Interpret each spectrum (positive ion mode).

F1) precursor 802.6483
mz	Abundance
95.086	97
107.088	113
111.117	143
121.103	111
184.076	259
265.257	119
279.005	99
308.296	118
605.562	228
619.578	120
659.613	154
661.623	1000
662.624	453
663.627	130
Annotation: Fragments with one fitting formula: 111.117 C8H15+, 95.086 C7H11+. It comes off at 199 s.

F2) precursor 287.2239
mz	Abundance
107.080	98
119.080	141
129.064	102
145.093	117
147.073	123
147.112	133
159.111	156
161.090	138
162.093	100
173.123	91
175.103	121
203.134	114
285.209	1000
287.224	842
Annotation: Unassigned. It comes off at 164 s.

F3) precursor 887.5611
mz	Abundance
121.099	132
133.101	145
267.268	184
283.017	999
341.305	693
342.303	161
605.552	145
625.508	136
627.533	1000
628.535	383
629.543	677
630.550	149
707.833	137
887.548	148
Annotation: Likely formula C47H83O13P ([M+H]+, ion C47H84O13P+). Confidence 0.74. It comes off at 140 s.
Annotated peaks: m/z 627.533 C41H71O4+ | m/z 605.552 C39H73O4+ | m/z 341.305 C21H41O3+ | m/z 267.268 C18H35O+ | m/z 133.101 C10H13+

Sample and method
Acquired on: maXis
Run type: blank
Method: aqueous extract, maXis
Study: Human dataset
MassIVE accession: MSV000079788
